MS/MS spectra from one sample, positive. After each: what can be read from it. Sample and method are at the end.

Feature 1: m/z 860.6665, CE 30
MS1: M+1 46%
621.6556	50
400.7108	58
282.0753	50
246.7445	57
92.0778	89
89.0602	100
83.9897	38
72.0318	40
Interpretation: Ion formula probably C44H94NO14+. A better scan would help confirm this. Much of the strong signal is not assigned to this ion. RT 477 s.

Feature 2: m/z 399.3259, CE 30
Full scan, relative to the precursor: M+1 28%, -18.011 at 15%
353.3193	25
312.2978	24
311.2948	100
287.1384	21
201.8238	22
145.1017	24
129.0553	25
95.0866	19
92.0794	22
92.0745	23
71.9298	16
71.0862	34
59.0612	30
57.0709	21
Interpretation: Ion formula probably C27H43O2+. RT 470 s.

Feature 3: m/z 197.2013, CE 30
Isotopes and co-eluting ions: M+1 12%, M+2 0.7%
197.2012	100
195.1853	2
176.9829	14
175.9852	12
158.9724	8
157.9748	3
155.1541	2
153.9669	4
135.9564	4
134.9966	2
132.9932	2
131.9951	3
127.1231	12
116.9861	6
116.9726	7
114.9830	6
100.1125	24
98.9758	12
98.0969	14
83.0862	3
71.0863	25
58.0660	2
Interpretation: Ion formula probably C12H25N2+. The call may need more than this one scan. Confidence 0.71. RT 470 s.
Annotated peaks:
  197.2012 = C12H25N2+ precursor
  155.1541 = C9H19N2+
  127.1231 = C7H15N2+
  100.1125 = C6H14N+
  98.0969 = C6H12N+
  83.0862 = C6H11+
  71.0863 = C5H11+
  58.0660 = C3H8N+

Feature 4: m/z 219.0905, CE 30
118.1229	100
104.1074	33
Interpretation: Fragments with one fitting formula: 118.1229 C6H16NO+, 104.1074 C5H14NO+. The spectrum may be mixed. RT 473 s.

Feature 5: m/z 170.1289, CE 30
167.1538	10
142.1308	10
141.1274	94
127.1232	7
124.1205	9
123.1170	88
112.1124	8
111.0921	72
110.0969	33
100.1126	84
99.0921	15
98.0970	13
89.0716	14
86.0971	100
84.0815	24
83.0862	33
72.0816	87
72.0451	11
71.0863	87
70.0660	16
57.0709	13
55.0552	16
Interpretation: Ion formula probably C8H16N3O+. Confidence 0.59. The spectrum may be mixed. RT 487 s.
Annotated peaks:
  127.1232 = C7H15N2+
  112.1124 = C7H14N+
  111.0921 = C6H11N2+
  110.0969 = C7H12N+
  100.1126 = C6H14N+
  99.0921 = C5H11N2+
  98.0970 = C6H12N+
  89.0716 = C3H9N2O+
  86.0971 = C5H12N+
  84.0815 = C5H10N+
  83.0862 = C6H11+
  72.0816 = C4H10N+
  72.0451 = C3H6NO+
  71.0863 = C5H11+
  70.0660 = C4H8N+
  57.0709 = C4H9+
  55.0552 = C4H7+

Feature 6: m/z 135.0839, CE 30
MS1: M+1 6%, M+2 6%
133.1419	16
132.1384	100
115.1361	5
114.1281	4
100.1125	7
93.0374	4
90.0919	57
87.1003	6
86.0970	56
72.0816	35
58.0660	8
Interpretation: Fragments with one fitting formula: 72.0816 C4H10N+. RT 476 s.

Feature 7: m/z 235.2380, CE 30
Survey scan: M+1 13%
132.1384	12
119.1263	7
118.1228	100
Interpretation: Ion formula probably C12H31N2O2+. The call may need more than this one scan. Confidence 0.67. RT 486 s.
Annotated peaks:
  132.1384 = C7H18NO+
  118.1228 = C6H16NO+

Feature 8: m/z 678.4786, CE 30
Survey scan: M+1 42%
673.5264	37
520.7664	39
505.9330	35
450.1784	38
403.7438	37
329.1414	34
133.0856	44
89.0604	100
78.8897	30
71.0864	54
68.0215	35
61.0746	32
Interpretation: C35H68NO11+; most likely C35H64O11 as [M+NH4]+. No structure assigned. Much of the strong signal is not assigned to this ion. RT 485 s.

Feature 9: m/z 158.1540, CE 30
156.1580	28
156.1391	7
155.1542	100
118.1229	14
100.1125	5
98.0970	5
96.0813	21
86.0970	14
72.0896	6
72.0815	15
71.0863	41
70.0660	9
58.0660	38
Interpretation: C9H20NO+; most likely C9H19NO as [M+H]+. No structure assigned. Confidence 0.76. The spectrum may be mixed. RT 472 s.
Annotated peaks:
  118.1229 = C6H16NO+
  100.1125 = C6H14N+
  98.0970 = C6H12N+
  96.0813 = C6H10N+
  86.0970 = C5H12N+
  72.0815 = C4H10N+
  71.0863 = C5H11+
  70.0660 = C4H8N+
  58.0660 = C3H8N+

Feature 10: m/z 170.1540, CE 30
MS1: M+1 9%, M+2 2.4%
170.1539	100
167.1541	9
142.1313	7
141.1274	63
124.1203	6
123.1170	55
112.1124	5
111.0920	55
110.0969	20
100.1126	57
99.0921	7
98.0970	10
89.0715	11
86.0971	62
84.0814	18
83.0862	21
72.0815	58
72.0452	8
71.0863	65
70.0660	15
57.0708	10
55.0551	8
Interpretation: C10H20NO+; most likely C10H19NO as [M+H]+. No structure assigned. Confidence 0.84. RT 476 s.
Annotated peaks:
  170.1539 = C10H20NO+ precursor
  141.1274 = C9H17O+
  123.1170 = C9H15+
  112.1124 = C7H14N+
  110.0969 = C7H12N+
  100.1126 = C6H14N+
  98.0970 = C6H12N+
  86.0971 = C5H12N+
  84.0814 = C5H10N+
  83.0862 = C6H11+
  72.0815 = C4H10N+
  72.0452 = C3H6NO+
  71.0863 = C5H11+
  70.0660 = C4H8N+
  57.0708 = C4H9+
  55.0551 = C4H7+

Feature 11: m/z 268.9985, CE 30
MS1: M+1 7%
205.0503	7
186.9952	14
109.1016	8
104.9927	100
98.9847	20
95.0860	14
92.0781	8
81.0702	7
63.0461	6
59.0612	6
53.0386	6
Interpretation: Probably not a sample metabolite as such: salt cluster ion, C6H9O6Na4+. Confidence 0.97. RT 490 s.

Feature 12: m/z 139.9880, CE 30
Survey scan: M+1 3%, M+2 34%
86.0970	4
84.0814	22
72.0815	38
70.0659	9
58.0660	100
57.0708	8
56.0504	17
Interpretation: Unknown. RT 472 s.

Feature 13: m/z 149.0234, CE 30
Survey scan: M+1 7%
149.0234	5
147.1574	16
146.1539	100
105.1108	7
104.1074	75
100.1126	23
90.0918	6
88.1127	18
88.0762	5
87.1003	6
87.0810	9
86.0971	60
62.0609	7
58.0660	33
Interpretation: Not annotated. RT 484 s.

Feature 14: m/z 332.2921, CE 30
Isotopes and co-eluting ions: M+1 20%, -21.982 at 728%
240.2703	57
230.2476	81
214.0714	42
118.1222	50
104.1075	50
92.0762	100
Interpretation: The ion is C20H39NNaO+. Another ion of the same compound would help confirm this. RT 490 s.

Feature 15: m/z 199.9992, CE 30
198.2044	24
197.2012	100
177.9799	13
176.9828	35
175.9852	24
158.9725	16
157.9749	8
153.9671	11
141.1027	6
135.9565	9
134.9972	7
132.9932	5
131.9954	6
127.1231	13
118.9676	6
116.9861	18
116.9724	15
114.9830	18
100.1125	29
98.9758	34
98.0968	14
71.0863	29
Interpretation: Unassigned. The spectrum may be mixed. RT 479 s.

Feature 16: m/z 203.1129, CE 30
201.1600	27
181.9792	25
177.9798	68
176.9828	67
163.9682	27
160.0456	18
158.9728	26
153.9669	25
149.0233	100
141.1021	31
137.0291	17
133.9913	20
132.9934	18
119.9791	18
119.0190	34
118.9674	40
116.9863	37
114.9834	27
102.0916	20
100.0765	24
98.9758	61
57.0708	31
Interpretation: Fragments with one fitting formula: 102.0916 C5H12NO+, 100.0765 C5H10NO+. The spectrum may be mixed. RT 483 s.

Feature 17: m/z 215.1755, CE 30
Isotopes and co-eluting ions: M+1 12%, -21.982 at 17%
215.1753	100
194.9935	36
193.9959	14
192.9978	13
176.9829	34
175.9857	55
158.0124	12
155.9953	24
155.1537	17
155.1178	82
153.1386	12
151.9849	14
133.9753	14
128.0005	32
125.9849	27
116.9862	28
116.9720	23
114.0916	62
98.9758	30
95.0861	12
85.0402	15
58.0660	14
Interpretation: Ion formula probably C11H23N2O2+. The call may need more than this one scan. Much of the strong signal is not assigned to this ion. RT 474 s.

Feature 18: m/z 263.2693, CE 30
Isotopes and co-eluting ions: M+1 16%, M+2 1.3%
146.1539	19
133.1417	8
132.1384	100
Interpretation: C14H35N2O2+; most likely C7H17NO as [2M+H]+. No structure assigned. Another ion of the same compound would help confirm this. Confidence 0.73. RT 475 s.
Annotated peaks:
  146.1539 = C8H20NO+
  132.1384 = C7H18NO+

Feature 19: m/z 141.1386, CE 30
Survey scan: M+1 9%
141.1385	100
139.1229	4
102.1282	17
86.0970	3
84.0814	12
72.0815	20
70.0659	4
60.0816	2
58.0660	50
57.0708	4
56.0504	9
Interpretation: C8H17N2+; most likely C8H16N2 as [M+H]+. No structure assigned. Confidence 0.72. RT 482 s.
Annotated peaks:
  141.1385 = C8H17N2+ precursor
  102.1282 = C6H16N+
  86.0970 = C5H12N+
  84.0814 = C5H10N+
  72.0815 = C4H10N+
  70.0659 = C4H8N+
  60.0816 = C3H10N+
  58.0660 = C3H8N+
  57.0708 = C4H9+
  56.0504 = C3H6N+

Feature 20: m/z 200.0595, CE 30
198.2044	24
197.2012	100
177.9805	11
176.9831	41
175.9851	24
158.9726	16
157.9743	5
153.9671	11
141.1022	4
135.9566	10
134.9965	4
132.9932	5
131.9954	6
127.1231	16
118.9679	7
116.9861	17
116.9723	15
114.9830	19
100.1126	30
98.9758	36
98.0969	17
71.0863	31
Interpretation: Unassigned. The spectrum may be mixed. RT 476 s.

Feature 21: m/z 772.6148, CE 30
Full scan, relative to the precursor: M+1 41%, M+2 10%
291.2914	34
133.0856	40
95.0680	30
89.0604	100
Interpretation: Ion formula probably C40H86NO12+. Confidence 0.67. RT 486 s.
Annotated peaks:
  133.0856 = C6H13O3+
  89.0604 = C4H9O2+

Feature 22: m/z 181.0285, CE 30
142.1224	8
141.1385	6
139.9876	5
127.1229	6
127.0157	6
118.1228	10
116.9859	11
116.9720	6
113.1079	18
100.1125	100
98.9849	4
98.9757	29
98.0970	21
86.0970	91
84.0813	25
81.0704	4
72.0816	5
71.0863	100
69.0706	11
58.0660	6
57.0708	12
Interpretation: Fragments with one fitting formula: 69.0706 C5H9+. The spectrum may be mixed. RT 487 s.

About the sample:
Organism: Homo sapiens
Mass spectrometer: Thermo Q Exactive Orbitrap
Strain: mobilized peripheral blood CD34+ cells
Material: cultured cells
This injection: chromatography: Reversed phase; ACQUITY UPLC HSS T3 (150 x 2.1mm,1.8um); group: mPB-CD34+
Data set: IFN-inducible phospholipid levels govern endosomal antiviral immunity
